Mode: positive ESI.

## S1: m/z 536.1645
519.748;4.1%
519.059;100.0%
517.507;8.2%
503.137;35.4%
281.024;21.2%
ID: Reads as siloxane background ion. A better scan would help confirm this. Estimated probability 0.93. RT = 4454 s

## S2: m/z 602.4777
135.117;13.5% <C10H15+>
123.117;21.2% <C9H15+>
121.101;18.4% <C9H13+>
111.117;12.3% <C8H15+>
109.101;40.7% <C8H13+>
107.085;16.8% <C8H11+>
100.112;100.0% <C6H14N+>
97.102;14.6% <C7H13+>
95.086;59.4% <C7H11+>
93.070;19.0% <C7H9+>
ID: Best ion formula, uncertain: C37H64NO5+. A better scan would help confirm this. Estimated probability 0.78. RT = 4460 s

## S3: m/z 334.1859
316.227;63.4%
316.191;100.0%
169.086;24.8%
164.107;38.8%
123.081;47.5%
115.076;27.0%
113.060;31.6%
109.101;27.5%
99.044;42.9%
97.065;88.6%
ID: By mass alone: 123.081 C8H11O+, 115.076 C6H11O2+, 109.101 C8H13+, 99.044 C5H7O2+, 97.065 C6H9O+. RT = 4470 s

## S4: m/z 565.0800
327.344;44.6%
310.312;50.3%
282.280;44.0%
125.133;40.5% <C9H17+>
123.117;49.1% <C9H15+>
111.117;58.7% <C8H15+>
109.101;100.0% <C8H13+>
100.112;95.3% <C6H14N+>
97.101;74.6% <C7H13+>
95.086;69.1% <C7H11+>
ID: Tentatively dTDP-D-glucose, Cc1cn(C2CC(O)C(COP(=O)(O)OP(=O)(O)OC3OC(CO)C(O)C(O)C3O)O2)c(=O)[nH]c1=O or a related isomer (C16H26N2O16P2, [M+H]+). A better scan would help confirm this. Estimated probability 0.53. RT = 4443 s.
Candidates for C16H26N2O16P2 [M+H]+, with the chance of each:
- dTDP-D-glucose, Cc1cn(C2CC(O)C(COP(=O)(O)OP(=O)(O)OC3OC(CO)C(O)C(O)C3O)O2)c(=O)[nH]c1=O, p=0.53
- something else, p=0.47

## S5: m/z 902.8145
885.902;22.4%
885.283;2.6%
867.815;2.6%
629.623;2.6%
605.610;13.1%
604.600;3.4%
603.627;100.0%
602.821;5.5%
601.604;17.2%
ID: Best ion formula, uncertain: C57H108NO6+. RT = 4452 s

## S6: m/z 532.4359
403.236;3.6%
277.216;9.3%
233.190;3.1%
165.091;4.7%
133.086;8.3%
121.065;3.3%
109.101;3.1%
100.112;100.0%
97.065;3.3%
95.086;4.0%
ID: Tentative formulas, best first: C33H58NO4+ (76% of fragment height). Assuming C33H58NO4+: peaks explained: 277.216 C18H29O2+, 165.091 C10H13O2+, 100.112 C6H14N+. RT = 4466 s

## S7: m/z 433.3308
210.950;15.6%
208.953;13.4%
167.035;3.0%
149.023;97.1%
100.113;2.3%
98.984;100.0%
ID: Best ion formula, uncertain: C27H45O4+. Some main peaks are unassigned, so the spectrum may be mixed. RT = 4449 s

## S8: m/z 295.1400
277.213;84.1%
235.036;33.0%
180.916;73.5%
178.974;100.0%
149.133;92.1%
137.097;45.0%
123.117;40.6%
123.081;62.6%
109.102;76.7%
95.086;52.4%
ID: By mass alone: 123.117 C9H15+, 123.081 C8H11O+, 95.086 C7H11+. RT = 4467 s

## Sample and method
Source: Mus musculus
Instrument: LTQ Orbitrap Velos
Preparation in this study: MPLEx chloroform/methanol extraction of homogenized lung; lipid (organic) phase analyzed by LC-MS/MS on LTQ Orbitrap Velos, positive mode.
Material: lung
Method: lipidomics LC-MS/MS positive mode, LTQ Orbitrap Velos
Time: 4 days
Dataset: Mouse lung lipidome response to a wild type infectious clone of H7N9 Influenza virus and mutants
